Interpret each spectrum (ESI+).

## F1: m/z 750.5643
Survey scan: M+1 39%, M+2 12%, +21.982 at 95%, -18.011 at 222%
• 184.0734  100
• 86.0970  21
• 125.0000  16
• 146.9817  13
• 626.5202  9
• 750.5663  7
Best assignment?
Composition C40H81NO9P+; not identified further. Likely class: Glycerophospholipids. It comes off at 10.6 min. CE 40.
Peak assignments: 86.0970 C5H12N+; 125.0000 C2H6O4P+; 184.0734 C5H15NO4P+; 750.5663 C40H81NO9P+ precursor

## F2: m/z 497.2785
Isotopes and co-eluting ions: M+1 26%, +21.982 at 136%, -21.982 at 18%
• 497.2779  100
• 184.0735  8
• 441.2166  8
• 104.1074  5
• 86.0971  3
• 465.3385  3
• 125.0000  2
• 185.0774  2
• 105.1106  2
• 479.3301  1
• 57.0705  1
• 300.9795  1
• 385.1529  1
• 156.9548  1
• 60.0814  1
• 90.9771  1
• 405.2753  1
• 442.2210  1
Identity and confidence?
Precursor loses C4H8 to 441.2166. Low-mass fragments fit 104.1074 C5H14NO+, 86.0971 C5H12N+, 60.0814 C3H10N+, 57.0705 C4H9+. Formula: undetermined. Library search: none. It comes off at 10.6 min. CE 40.

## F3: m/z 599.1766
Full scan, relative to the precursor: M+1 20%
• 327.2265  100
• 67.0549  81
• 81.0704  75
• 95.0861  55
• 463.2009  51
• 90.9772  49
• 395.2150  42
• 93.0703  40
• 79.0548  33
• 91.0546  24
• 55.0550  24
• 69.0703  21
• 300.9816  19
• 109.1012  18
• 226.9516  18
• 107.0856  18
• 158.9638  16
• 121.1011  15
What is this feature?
Low-mass fragments fit 121.1011 C9H13+, 109.1012 C8H13+, 107.0856 C8H11+, 95.0861 C7H11+, 93.0703 C7H9+, 91.0546 C7H7+, 81.0704 C6H9+, 79.0548 C6H7+, 69.0703 C5H9+, 67.0549 C5H7+, 55.0550 C4H7+. Formula: undetermined. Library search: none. It comes off at 10.6 min. CE 40.

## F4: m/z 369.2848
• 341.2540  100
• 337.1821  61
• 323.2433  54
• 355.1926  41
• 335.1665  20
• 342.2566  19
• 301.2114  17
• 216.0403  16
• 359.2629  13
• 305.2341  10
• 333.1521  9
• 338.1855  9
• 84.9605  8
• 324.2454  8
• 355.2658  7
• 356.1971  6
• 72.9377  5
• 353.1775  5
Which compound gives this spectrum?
Precursor loses C2H4 to 341.2540, C2H6O to 323.2433. Formula: undetermined. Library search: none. The spectrum may be mixed. It comes off at 10.6 min. CE 40.

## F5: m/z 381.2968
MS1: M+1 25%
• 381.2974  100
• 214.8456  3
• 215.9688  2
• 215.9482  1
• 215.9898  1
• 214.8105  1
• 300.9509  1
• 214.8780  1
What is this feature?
Composition C21H42NaO4+; not identified further. This ion alone may not settle the call. It comes off at 10.6 min. CE 40.

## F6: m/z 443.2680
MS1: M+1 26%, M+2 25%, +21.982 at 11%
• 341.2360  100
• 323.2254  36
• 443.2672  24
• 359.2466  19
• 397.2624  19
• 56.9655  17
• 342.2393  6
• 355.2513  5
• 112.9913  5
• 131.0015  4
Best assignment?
Precursor loses CH2O2 to 397.2624. Tentative formulas, best first: C21H39N4O4S+ (score 0.13, explains 75%). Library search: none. It comes off at 10.6 min. CE 40.

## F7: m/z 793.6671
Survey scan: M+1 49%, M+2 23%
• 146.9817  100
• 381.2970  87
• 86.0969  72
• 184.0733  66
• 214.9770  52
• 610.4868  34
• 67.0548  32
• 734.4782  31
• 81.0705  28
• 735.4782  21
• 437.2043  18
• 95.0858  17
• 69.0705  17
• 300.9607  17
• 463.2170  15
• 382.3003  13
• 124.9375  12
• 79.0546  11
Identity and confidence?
Low-mass fragments fit 95.0858 C7H11+, 86.0969 C5H12N+, 81.0705 C6H9+, 79.0546 C6H7+, 69.0705 C5H9+, 67.0548 C5H7+. Formula: undetermined. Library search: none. It comes off at 10.6 min. CE 40.

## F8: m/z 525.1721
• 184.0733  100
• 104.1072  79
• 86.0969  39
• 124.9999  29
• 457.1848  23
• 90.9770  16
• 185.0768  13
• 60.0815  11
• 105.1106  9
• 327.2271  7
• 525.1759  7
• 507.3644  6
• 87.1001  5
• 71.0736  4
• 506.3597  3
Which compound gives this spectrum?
Low-mass fragments fit 104.1072 C5H14NO+, 86.0969 C5H12N+, 60.0815 C3H10N+. Formula: undetermined. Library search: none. The spectrum may be mixed. It comes off at 10.6 min. CE 40.

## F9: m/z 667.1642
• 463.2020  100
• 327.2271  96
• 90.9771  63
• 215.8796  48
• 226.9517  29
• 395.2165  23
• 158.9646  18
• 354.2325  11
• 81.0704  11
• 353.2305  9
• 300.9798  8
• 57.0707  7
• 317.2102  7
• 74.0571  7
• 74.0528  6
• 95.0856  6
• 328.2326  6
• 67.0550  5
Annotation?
Low-mass fragments fit 95.0856 C7H11+, 81.0704 C6H9+, 67.0550 C5H7+, 57.0707 C4H9+. Tentative formulas, best first: C36H31F3KN2O3S+ (score 0.10, explains 89%). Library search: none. The spectrum may be mixed. It comes off at 10.6 min. CE 40.

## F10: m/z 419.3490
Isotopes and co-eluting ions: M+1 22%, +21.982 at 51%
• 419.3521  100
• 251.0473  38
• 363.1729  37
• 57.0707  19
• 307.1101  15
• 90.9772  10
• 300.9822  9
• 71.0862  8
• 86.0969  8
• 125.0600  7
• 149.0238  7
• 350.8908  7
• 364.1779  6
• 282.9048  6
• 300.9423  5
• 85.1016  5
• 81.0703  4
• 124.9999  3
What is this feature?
Low-mass fragments fit 86.0969 C5H12N+, 85.1016 C6H13+, 81.0703 C6H9+, 71.0862 C5H11+, 57.0707 C4H9+. Formula: undetermined. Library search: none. It comes off at 10.6 min. CE 40.

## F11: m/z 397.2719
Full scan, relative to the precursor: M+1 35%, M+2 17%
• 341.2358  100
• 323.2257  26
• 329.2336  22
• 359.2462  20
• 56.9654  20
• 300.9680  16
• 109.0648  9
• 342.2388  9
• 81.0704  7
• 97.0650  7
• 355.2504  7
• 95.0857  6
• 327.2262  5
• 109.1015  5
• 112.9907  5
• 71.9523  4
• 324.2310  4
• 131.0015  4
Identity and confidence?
Tentative composition C21H42KO4+. This ion alone may not settle the call. Some main peaks are unassigned, so the spectrum may be mixed. It comes off at 10.6 min. CE 40.

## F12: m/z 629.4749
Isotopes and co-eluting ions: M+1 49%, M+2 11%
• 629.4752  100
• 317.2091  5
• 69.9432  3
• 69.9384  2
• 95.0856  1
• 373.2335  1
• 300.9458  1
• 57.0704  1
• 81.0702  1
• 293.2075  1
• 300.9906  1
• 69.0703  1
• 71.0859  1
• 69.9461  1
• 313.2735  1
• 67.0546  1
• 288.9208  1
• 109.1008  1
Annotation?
Tentative composition C37H66NaO6+. It comes off at 10.7 min. CE 40.
Peak assignments: 57.0704 C4H9+; 67.0546 C5H7+; 69.0703 C5H9+; 71.0859 C5H11+; 81.0702 C6H9+; 95.0856 C7H11+; 109.1008 C8H13+; 313.2735 C19H37O3+; 317.2091 C18H30NaO3+; 629.4752 C37H66NaO6+ precursor

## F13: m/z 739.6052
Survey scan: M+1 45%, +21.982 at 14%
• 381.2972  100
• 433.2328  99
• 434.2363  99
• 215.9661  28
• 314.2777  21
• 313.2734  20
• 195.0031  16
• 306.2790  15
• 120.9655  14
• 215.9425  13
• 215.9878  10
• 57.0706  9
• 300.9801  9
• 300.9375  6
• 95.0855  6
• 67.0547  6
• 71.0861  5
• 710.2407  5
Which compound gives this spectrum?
Tentative composition C42H84NaO8+. Some main peaks are unassigned, so the spectrum may be mixed. It comes off at 10.7 min. CE 40.

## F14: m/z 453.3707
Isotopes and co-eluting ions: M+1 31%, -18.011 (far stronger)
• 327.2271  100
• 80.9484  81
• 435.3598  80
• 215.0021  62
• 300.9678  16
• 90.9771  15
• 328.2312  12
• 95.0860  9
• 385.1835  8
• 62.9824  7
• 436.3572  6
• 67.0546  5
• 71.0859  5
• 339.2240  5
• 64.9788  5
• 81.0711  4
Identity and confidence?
Precursor loses H2O to 435.3598. Low-mass fragments fit 95.0860 C7H11+, 71.0859 C5H11+, 67.0546 C5H7+. Formula: undetermined. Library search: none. It comes off at 10.6 min. CE 40.

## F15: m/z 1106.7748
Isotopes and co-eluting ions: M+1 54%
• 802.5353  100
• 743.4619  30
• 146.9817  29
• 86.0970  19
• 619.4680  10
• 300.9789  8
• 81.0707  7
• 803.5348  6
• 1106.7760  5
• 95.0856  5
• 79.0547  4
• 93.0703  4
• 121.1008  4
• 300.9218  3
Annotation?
Low-mass fragments fit 95.0856 C7H11+, 86.0970 C5H12N+, 81.0707 C6H9+. Formula: undetermined. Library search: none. It comes off at 10.6 min. CE 40.

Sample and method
Source: Triticum aestivum
Mass spectrometer: Thermo Q Exactive HF-X Orbitrap
Run details: strain: Zhengmai 7698; material: grain; extract: 80% methanol; method: positive polarity, C18; cultivar: ZM7698; sample source: wheat grains
Project: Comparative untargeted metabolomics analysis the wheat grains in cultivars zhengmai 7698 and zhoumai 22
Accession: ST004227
